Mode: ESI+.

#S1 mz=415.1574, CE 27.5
'69.0341' '2' C4H5O+
'81.0705' '2' C6H9+
'85.0289' '2' C4H5O2+
'87.0445' '3' C4H7O2+
'89.0602' '28' C4H9O2+
'91.0547' '1'
'133.0859' '13' C6H13O3+
'135.0441' '7' C8H7O2+
'167.1043' '4' C8H16NaO2+
'177.1121' '3' C8H17O4+
'227.0518' '1'
'287.0363' '1'
'289.0526' '4' C9H14NaO9+ (C8H14O lost)
'329.1568' '6' C14H26NaO7+ (C3H2O3 lost)
'371.1672' '38' C16H28NaO8+ (CO2 lost)
'372.1701' '2'
'397.1452' '1'
'415.1560' '100' precursor
Annotation: Tentative composition C17H28NaO10+. Estimated probability 0.63.

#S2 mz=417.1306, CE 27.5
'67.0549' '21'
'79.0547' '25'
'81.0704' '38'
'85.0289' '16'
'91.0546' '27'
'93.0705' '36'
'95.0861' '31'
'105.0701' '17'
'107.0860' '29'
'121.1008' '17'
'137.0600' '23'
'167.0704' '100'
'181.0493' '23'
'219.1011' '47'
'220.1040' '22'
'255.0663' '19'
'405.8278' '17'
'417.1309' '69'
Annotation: Fragments with one fitting formula: 121.1008 C9H13+, 107.0860 C8H11+, 105.0701 C8H9+, 95.0861 C7H11+, 93.0705 C7H9+, 91.0546 C7H7+, 85.0289 C4H5O2+, 81.0704 C6H9+, 79.0547 C6H7+, 67.0549 C5H7+. Often a marker: 91.0546 (benzyl or tropylium); isomers are possible. Formula candidates: C18H26O9P+, score 0.28; C23H22NaO6+, score 0.17. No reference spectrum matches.

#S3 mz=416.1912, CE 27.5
'85.0292' '1'
'91.0547' '2'
'106.1203' '1'
'115.0545' '1'
'145.0643' '1'
'160.0521' '2'
'167.0699' '1'
'174.0676' '4'
'175.0753' '11' C11H11O2+
'178.9231' '1'
'219.1014' '100' C13H15O3+ (C6H15NO6 lost)
'220.1049' '4'
'222.9323' '1'
'256.7934' '1'
Annotation: Likely formula C19H26O9 ([M+NH4]+, ion C19H30NO9+). Estimated probability 0.80.

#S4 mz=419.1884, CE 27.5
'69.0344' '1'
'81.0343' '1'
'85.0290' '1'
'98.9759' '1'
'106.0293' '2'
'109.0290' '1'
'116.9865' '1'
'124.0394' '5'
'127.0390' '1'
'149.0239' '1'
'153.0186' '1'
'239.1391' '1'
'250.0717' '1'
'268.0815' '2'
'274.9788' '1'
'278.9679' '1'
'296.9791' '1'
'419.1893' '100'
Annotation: Fragments with one fitting formula: 127.0390 C6H7O3+, 124.0394 C6H6NO2+, 109.0290 C6H5O2+, 85.0290 C4H5O2+. Formula: undetermined. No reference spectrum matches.

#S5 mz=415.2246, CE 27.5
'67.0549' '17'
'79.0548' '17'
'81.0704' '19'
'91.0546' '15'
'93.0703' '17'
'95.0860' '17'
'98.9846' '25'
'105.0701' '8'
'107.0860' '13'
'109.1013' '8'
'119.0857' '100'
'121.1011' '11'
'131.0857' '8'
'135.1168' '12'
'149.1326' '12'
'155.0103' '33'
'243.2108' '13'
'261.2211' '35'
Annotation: Formula candidates: C21H36O6P+, score 0.65; C26H32NaO3+, score 0.08. The first would be C21H35O6P as [M+H]+. Under C21H36O6P+: fragments: 261.2211 C18H29O+, 243.2108 C18H27+, 155.0103 C3H8O5P+, 149.1326 C11H17+, 135.1168 C10H15+, 131.0857 C10H11+, 121.1011 C9H13+, 119.0857 C9H11+, 109.1013 C8H13+, 107.0860 C8H11+, 105.0701 C8H9+, 98.9846 H4O4P+, 95.0860 C7H11+, 93.0703 C7H9+, 91.0546 C7H7+, 81.0704 C6H9+, 79.0548 C6H7+, 67.0549 C5H7+. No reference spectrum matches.

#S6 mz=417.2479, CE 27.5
'67.0549' '8' C5H7+
'69.0706' '10' C5H9+
'79.0548' '7' C6H7+
'81.0704' '11' C6H9+
'95.0860' '11' C7H11+
'103.0547' '7' C8H7+
'107.0858' '7' C8H11+
'109.1014' '7' C8H13+
'133.1009' '12' C10H13+
'145.0646' '9' C10H9O+
'163.0751' '8' C10H11O2+
'167.0703' '100' C9H11O3+
'173.0593' '14' C11H9O2+
'181.0493' '45' C9H9O4+
'191.0701' '22' C11H11O3+
'233.0805' '9'
'313.1621' '7'
'387.1439' '14'
Annotation: Tentative composition C21H37O8+. Estimated probability 0.56.

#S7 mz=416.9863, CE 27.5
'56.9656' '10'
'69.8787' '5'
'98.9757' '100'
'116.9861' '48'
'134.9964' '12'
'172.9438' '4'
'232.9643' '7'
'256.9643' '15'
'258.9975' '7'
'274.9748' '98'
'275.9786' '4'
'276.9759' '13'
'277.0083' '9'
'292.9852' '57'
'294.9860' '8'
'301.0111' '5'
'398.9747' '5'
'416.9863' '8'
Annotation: Probably not a sample metabolite as such: calcium adduct ion, CaC15H9N2O10+. Estimated probability 0.58.

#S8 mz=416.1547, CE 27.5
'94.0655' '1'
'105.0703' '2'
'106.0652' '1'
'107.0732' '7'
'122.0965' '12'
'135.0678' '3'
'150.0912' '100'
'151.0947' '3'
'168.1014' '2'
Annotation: Fragments with one fitting formula: 150.0912 C9H12NO+, 122.0965 C8H12N+. Formula: undetermined. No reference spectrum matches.

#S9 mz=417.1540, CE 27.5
'65.0393' '4'
'103.0546' '5' C8H7+
'107.0494' '5' C7H7O+
'117.0700' '6' C9H9+
'123.0441' '7' C7H7O2+
'131.0491' '5' C9H7O+
'145.0646' '9' C10H9O+
'148.0517' '4'
'155.0601' '4'
'163.0753' '5' C10H11O2+
'167.0701' '100' C9H11O3+
'173.0596' '15' C11H9O2+
'181.0492' '47' C9H9O4+
'191.0699' '17' C11H11O3+
'233.0804' '8' C13H13O4+ (C9H12O4 lost)
'235.0960' '4' C13H15O4+ (C9H10O4 lost)
'387.1427' '11'
'417.1535' '25' precursor
Annotation: Tentatively Ciwujiatone, COc1cc(C(=O)C2COC(c3cc(OC)c(O)c(OC)c3)C2CO)cc(OC)c1O (C22H26O9, [M+H-H2O]+). Estimated probability 0.57.
Ranked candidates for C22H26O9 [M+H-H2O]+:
Ciwujiatone, COc1cc(C(=O)C2COC(c3cc(OC)c(O)c(OC)c3)C2CO)cc(OC)c1O (57%)
COc1cc(C2OCC3C2COC3(O)c2cc(OC)c(O)c(OC)c2)cc(OC)c1O (in silico) (3%)
none of these (40%)

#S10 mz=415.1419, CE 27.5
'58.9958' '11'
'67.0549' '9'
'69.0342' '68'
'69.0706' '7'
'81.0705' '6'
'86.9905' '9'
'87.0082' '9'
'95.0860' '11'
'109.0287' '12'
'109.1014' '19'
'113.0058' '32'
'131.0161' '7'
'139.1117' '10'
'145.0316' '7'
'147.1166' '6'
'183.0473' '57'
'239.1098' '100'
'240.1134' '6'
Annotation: Neutral losses: C6H8O6 to 239.1098. Formula candidates: C19H27O8S+, score 0.83. The first would be C19H26O8S as [M+H]+. Under C19H27O8S+: fragment formulas: 239.1098 C13H19O2S+, 183.0473 C9H11O2S+, 147.1166 C11H15+, 145.0316 C6H9O2S+, 139.1117 C9H15O+, 131.0161 C5H7O2S+, 113.0058 C5H5OS+, 109.1014 C8H13+, 109.0287 C6H5O2+, 95.0860 C7H11+, 87.0082 C3H3O3+, 86.9905 C3H3OS+, 81.0705 C6H9+, 69.0706 C5H9+, 69.0342 C4H5O+, 67.0549 C5H7+, 58.9958 C2H3S+. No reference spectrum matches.

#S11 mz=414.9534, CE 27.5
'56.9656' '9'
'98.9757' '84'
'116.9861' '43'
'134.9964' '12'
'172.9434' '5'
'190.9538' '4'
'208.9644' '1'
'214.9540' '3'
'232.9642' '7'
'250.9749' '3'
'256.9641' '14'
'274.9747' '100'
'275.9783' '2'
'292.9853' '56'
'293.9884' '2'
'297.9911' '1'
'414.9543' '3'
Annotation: Likely inorganic or metal-containing ion. Estimated probability 0.80.

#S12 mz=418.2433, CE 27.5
'119.0855' '17' C9H11+
'131.0857' '11' C10H11+
'133.1014' '12' C10H13+
'161.1323' '36' C12H17+
'171.1170' '19' C13H15+
'175.0752' '8' C11H11O2+
'189.1275' '63' C13H17O+
'199.1116' '14' C14H15O+
'217.1220' '62' C14H17O2+
'221.1534' '13' C14H21O2+ (C6H15NO6 lost)
'231.1379' '11'
'245.1174' '7'
'249.1480' '57'
'277.1433' '100'
'305.1385' '15' C17H21O5+ (C3H15NO3 lost)
'309.1693' '22' C17H25O5+ (C3H11NO3 lost)
'337.1630' '29'
'369.1899' '53' C19H29O7+ (CH7NO lost)
Annotation: Likely formula C20H32O8 ([M+NH4]+, ion C20H36NO8+). Estimated probability 0.92.

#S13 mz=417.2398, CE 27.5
'55.0550' '10' C4H7+
'67.0550' '52' C5H7+
'69.0706' '13' C5H9+
'79.0548' '16' C6H7+
'81.0705' '72' C6H9+
'91.0547' '13' C7H7+
'93.0704' '20' C7H9+
'95.0860' '58' C7H11+
'98.9846' '94' H4O4P+
'105.0704' '10' C8H9+
'107.0859' '12' C8H11+
'109.1014' '29' C8H13+
'121.1013' '12' C9H13+
'123.1168' '14' C9H15+
'133.1012' '10' C10H13+
'155.0102' '100' C3H8O5P+
'245.2263' '21' C18H29+ (C3H9O6P lost)
'263.2367' '47' C18H31O+ (C3H7O5P lost)
Annotation: Tentative composition C21H38O6P+. Estimated probability 0.64.
Ranked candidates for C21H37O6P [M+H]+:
CPA(18:2(9Z,12Z)/0:0), CCCCCC=CCC=CCCCCCCCC(=O)OCC1COP(=O)(O)O1 (43%)
none of these (57%)

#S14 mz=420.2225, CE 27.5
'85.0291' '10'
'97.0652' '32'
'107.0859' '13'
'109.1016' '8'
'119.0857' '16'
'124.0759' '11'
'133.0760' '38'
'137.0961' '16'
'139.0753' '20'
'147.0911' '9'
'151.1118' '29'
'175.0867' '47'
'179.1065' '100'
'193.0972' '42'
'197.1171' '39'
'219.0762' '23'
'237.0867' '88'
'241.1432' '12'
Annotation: Fragments with one fitting formula: 151.1118 C10H15O+, 137.0961 C9H13O+, 133.0760 C8H9N2+, 124.0759 C7H10NO+, 119.0857 C9H11+, 109.1016 C8H13+, 107.0859 C8H11+, 97.0652 C6H9O+, 85.0291 C4H5O2+. Formula: undetermined. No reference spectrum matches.

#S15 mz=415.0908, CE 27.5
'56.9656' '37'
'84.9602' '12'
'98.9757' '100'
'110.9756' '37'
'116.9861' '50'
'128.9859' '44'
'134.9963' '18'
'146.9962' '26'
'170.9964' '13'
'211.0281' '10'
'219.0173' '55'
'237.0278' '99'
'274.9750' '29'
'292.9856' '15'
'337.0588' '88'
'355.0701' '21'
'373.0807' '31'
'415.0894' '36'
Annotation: Probably not a sample metabolite as such: calcium adduct ion, CaC16H23O10+. Estimated probability 0.73.

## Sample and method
Organism listed for the study: Stachyurus yunnanensis
Acquired on: Q Exactive
Title: Reference metabolome of Stachyurus yunnanensis, several tissues, redundant spectra removed
